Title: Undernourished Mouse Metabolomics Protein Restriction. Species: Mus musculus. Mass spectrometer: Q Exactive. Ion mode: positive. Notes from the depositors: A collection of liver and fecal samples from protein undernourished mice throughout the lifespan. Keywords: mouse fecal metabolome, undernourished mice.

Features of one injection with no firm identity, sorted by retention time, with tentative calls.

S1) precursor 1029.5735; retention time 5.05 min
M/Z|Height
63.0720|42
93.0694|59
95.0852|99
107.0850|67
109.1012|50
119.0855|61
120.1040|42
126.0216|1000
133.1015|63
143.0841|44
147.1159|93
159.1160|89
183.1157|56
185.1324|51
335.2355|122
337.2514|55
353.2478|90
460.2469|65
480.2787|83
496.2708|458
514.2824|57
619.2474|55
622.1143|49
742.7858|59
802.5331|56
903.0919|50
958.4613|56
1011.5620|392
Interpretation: Mass differences fit H2O to 1011.5620. Small ions: 159.1160 C12H15+, 147.1159 C11H15+, 119.0855 C9H11+, 107.0850 C8H11+, 95.0852 C7H11+, 93.0694 C7H9+. No confident formula. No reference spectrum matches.

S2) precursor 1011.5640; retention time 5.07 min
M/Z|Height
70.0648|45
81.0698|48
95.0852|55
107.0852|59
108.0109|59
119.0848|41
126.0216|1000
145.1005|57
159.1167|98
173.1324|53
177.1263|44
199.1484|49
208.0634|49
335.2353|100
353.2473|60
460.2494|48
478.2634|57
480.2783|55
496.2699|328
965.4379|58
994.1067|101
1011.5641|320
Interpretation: Small ions: 173.1324 C13H17+, 159.1167 C12H15+, 145.1005 C11H13+, 107.0852 C8H11+, 95.0852 C7H11+. No confident formula. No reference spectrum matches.

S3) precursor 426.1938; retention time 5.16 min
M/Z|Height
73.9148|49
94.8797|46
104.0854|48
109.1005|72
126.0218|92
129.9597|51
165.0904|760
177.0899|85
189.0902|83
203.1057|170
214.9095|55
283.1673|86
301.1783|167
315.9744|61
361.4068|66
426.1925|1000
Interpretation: Likely formula C21H31NO6S ([M+H]+, ion C21H32NO6S+).
Peak assignments: 426.1925 C21H32NO6S+ (precursor) | 301.1783 C19H25O3+ | 203.1057 C13H15O2+ | 189.0902 C12H13O2+ | 177.0899 C11H13O2+ | 165.0904 C10H13O2+ | 129.9597 C3NO3S+ | 126.0218 C2H8NO3S+ | 109.1005 C8H13+

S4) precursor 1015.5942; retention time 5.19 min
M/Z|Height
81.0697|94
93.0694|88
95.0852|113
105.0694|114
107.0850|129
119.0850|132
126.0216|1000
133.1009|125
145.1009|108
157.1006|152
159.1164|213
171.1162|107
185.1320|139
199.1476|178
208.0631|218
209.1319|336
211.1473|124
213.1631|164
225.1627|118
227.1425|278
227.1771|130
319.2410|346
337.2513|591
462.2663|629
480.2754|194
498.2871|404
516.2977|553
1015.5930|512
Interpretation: Small ions: 171.1162 C13H15+, 159.1164 C12H15+, 157.1006 C12H13+, 145.1009 C11H13+, 133.1009 C10H13+, 119.0850 C9H11+, 107.0850 C8H11+, 105.0694 C8H9+, 95.0852 C7H11+, 93.0694 C7H9+, 81.0697 C6H9+. No confident formula. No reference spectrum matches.

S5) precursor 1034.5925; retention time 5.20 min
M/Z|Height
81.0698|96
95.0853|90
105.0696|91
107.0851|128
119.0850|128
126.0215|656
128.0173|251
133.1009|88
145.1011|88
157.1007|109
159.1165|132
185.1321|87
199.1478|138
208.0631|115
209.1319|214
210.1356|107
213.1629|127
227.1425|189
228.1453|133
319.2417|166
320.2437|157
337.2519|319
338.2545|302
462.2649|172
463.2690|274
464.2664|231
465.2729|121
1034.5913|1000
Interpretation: Small ions: 159.1165 C12H15+, 157.1007 C12H13+, 145.1011 C11H13+, 133.1009 C10H13+, 119.0850 C9H11+, 107.0851 C8H11+, 105.0696 C8H9+, 95.0853 C7H11+, 81.0698 C6H9+. No confident formula. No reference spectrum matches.

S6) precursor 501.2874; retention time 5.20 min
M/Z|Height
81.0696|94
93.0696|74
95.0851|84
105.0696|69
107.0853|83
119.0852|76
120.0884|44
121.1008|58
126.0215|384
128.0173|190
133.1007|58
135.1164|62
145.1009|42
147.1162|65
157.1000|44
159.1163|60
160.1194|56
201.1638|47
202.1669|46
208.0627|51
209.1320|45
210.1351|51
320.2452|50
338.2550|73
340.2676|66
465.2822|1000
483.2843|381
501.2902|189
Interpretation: Small ions: 159.1163 C12H15+, 147.1162 C11H15+, 135.1164 C10H15+, 133.1007 C10H13+, 121.1008 C9H13+, 119.0852 C9H11+, 107.0853 C8H11+, 105.0696 C8H9+, 95.0851 C7H11+, 93.0696 C7H9+, 81.0696 C6H9+. No confident formula. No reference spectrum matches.

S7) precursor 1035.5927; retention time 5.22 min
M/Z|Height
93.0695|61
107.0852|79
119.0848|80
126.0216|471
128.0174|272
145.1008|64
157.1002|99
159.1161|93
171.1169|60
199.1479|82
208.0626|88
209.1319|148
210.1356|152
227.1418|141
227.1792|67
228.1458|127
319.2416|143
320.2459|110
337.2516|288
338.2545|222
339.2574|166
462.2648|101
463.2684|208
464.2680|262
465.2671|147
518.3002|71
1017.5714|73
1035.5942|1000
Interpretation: Small ions: 171.1169 C13H15+, 159.1161 C12H15+, 157.1002 C12H13+, 145.1008 C11H13+, 119.0848 C9H11+, 107.0852 C8H11+, 93.0695 C7H9+. No confident formula. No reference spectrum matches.

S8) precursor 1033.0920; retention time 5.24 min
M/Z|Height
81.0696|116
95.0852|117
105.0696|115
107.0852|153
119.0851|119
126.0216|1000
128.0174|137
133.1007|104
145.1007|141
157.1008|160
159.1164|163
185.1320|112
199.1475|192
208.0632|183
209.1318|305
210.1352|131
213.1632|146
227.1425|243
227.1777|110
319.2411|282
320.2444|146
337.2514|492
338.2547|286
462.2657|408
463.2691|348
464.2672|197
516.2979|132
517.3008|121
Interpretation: Small ions: 159.1164 C12H15+, 157.1008 C12H13+, 145.1007 C11H13+, 133.1007 C10H13+, 119.0851 C9H11+, 107.0852 C8H11+, 105.0696 C8H9+, 95.0852 C7H11+, 81.0696 C6H9+. No confident formula. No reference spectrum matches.

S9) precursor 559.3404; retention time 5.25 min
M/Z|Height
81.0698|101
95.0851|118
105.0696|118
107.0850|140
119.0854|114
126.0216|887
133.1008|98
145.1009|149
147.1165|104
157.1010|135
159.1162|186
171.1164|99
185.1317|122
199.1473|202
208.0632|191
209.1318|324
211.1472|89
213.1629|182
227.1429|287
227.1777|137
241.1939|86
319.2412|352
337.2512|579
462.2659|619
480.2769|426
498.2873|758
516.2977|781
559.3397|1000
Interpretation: Tentative composition C28H51N2O7S+. This scan alone may not settle the call.
Peak assignments: 559.3397 C28H51N2O7S+ (precursor) | 516.2977 C26H46NO7S+ loss of C2H5N | 498.2873 C26H44NO6S+ loss of C2H7NO | 480.2769 C26H42NO5S+ loss of C2H9NO2 | 462.2659 C26H40NO4S+ loss of C2H11NO3 | 337.2512 C16H37N2O3S+ | 319.2412 C16H35N2O2S+ | 241.1939 C18H25+ | 227.1777 C17H23+ | 227.1429 C16H19O+ | 213.1629 C16H21+ | 211.1472 C16H19+ | 208.0632 C7H14NO4S+ | 199.1473 C15H19+ | 185.1317 C14H17+ | 171.1164 C13H15+ | 159.1162 C12H15+ | 157.1010 C12H13+ | 147.1165 C11H15+ | 145.1009 C11H13+ | 133.1008 C10H13+ | 126.0216 C2H8NO3S+ | 119.0854 C9H11+ | 107.0850 C8H11+ | 105.0696 C8H9+ | 95.0851 C7H11+ | 81.0698 C6H9+

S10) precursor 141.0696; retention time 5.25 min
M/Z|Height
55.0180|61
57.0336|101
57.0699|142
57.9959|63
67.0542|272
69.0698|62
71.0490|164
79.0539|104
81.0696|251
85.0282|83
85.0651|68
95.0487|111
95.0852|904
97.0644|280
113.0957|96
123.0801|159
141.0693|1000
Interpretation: No confident formula. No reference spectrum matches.

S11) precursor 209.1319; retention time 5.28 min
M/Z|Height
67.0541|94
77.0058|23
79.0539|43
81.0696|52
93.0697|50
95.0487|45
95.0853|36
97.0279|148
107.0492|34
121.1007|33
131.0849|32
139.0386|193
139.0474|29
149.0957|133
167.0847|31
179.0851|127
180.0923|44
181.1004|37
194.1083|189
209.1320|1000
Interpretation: The ion is C16H17+. This scan alone may not settle the call.
Peak assignments: 209.1320 C16H17+ (precursor) | 194.1083 C15H14+• | 181.1004 C14H13+ loss of C2H4 | 180.0923 C14H12+• | 179.0851 C14H11+ loss of C2H6 | 167.0847 C13H11+ loss of C3H6 | 131.0849 C10H11+ loss of C6H6 | 121.1007 C9H13+ loss of C7H4 | 95.0853 C7H11+ | 93.0697 C7H9+ | 81.0696 C6H9+ | 79.0539 C6H7+ | 67.0541 C5H7+

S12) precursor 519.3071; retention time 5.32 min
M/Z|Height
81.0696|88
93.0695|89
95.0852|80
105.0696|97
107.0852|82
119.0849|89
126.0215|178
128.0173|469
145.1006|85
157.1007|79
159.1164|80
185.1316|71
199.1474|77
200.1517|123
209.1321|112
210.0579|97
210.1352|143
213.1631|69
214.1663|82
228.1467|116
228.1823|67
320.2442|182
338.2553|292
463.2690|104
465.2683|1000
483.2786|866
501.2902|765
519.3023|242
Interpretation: Small ions: 159.1164 C12H15+, 157.1007 C12H13+, 145.1006 C11H13+, 119.0849 C9H11+, 107.0852 C8H11+, 105.0696 C8H9+, 95.0852 C7H11+, 93.0695 C7H9+, 81.0696 C6H9+. No confident formula. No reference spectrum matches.

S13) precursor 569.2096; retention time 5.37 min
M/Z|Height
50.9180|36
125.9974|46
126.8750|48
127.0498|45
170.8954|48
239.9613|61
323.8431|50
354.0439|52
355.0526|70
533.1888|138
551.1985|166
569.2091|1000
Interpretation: Mass differences fit H2O to 551.1985, 2 H2O to 533.1888. Ranked ion formulas (unconfirmed): C27H34N2NaO10+ (score 0.83, explains 62%); C22H38N2O13P+ (score 0.10, explains 70%). If right, neutral C27H34N2O10, [M+Na]+. Under C27H34N2NaO10+: peaks explained: 551.1985 C27H32N2NaO9+, 355.0526 C15H12N2NaO7+, 354.0439 C14H12NO10+, 127.0498 C5H7N2O2+. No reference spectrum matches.

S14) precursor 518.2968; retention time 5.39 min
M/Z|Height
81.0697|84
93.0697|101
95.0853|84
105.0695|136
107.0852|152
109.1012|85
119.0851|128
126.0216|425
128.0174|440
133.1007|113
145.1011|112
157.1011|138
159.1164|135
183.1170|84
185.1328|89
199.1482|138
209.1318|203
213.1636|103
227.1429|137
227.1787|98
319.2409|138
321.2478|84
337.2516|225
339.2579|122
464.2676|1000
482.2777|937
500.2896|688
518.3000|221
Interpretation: Small ions: 159.1164 C12H15+, 157.1011 C12H13+, 145.1011 C11H13+, 133.1007 C10H13+, 119.0851 C9H11+, 109.1012 C8H13+, 107.0852 C8H11+, 105.0695 C8H9+, 95.0853 C7H11+, 93.0697 C7H9+, 81.0697 C6H9+. No confident formula. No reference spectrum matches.

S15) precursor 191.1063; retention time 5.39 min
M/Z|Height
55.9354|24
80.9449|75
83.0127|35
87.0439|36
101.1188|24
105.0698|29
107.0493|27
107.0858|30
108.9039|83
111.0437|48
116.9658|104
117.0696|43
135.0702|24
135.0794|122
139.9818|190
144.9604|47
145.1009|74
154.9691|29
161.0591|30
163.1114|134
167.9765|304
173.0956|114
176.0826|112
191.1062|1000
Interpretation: The ion is C12H15O2+.
